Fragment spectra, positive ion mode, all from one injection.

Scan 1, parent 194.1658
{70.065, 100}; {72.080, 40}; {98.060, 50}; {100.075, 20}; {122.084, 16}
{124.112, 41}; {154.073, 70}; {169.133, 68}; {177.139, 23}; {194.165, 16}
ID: Best ion formula, uncertain: C11H20N3+. (p = 0.89). RT 1.6 min.
Assigned peaks: 194.165 = C11H20N3+ (precursor); 177.139 = C11H17N2+; 124.112 = C8H14N+; 122.084 = C7H10N2+•; 72.080 = C4H10N+; 70.065 = C4H8N+

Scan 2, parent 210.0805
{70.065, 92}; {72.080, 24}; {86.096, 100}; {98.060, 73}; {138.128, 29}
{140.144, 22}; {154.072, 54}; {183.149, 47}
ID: Best ion formula, uncertain: C7H16NO4S+. This spectrum alone may not be enough to confirm it. (p = 0.69). RT 4.4 min.
Ranked candidates: 3[N-Morpholino]propane sulfonic acid, O=S(=O)(O)CCCN1CCOCC1 as [M+H]+: 42%; CC(=O)[N+](C)(C)CCCS(=O)(=O)O as [M]+ (in silico): 4%; something else: 54%
Assigned peaks: 98.060 = C5H8NO+; 86.096 = C5H12N+; 72.080 = C4H10N+; 70.065 = C4H8N+

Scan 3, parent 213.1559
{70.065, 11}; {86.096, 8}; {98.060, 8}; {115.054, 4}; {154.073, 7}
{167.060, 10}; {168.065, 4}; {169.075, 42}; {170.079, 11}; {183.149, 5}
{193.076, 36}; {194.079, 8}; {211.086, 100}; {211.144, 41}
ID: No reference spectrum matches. Formula: undetermined. Small ions: 86.096 C5H12N+. RT 7.3 min.

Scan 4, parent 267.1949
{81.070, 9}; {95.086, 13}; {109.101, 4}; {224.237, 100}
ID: Best ion formula, uncertain: C16H27O3+. A better scan would help confirm this. Some main peaks are unassigned, so the spectrum may be mixed. RT 9.3 min.

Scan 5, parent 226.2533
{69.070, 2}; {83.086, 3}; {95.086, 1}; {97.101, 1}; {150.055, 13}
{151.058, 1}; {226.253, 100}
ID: Best ion formula, uncertain: C15H32N+. RT 10.2 min.

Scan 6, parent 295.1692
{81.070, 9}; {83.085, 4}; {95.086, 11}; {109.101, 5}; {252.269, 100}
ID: Best ion formula, uncertain: C20H23O2+. This spectrum alone may not be enough to confirm it. Some main peaks are unassigned, so the spectrum may be mixed. RT 10.4 min.

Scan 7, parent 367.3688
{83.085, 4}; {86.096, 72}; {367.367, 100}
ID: Ion formula C23H47N2O+; adduct and structure open. (p = 0.91). RT 12.0 min.
Assigned peaks: 367.367 = C23H47N2O+ (precursor); 86.096 = C5H12N+; 83.085 = C6H11+

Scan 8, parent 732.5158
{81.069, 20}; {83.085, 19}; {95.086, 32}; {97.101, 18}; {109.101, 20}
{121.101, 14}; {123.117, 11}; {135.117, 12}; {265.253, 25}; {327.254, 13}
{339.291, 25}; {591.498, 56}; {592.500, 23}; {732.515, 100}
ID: Ion C39H75NO9P+, likely [M+H]+ of C39H74NO9P; structure open. (p = 0.92). RT 18.4 min.
Assigned peaks: 732.515 = C39H75NO9P+ (precursor); 591.498 = C37H67O5+; 339.291 = C21H39O3+; 327.254 = C19H35O4+; 265.253 = C18H33O+; 135.117 = C10H15+; 123.117 = C9H15+; 121.101 = C9H13+; 109.101 = C8H13+; 97.101 = C7H13+; 95.086 = C7H11+; 83.085 = C6H11+; 81.069 = C6H9+

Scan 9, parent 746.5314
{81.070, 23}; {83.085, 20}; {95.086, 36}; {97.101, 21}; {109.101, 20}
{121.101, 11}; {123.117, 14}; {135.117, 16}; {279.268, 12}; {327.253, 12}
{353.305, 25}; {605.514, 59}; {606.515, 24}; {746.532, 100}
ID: [M+H]+ of C40H76NO9P; a weak lead is CCCCCCCCC=CCCCCCCCC(=O)OC(COC(=O)CCCCCCCCCCCCCCC)COP(=O)(O)OCC(N)C=O or something close to it. (p = 0.50). RT 20.0 min.
Assigned peaks: 746.532 = C40H77NO9P+ (precursor); 605.514 = C38H69O5+; 353.305 = C22H41O3+; 327.253 = C19H35O4+; 279.268 = C19H35O+; 135.117 = C10H15+; 123.117 = C9H15+; 121.101 = C9H13+; 109.101 = C8H13+; 97.101 = C7H13+; 95.086 = C7H11+; 83.085 = C6H11+; 81.070 = C6H9+

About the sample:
Sample origin: Burkholderia
Acquired on: impact
Medium: LB
Strain: Burkholderia multivorans ATCC 17616
Time: 24 h
Extract: ethyl acetate
Dataset: Burkholderia trimethoprim LB
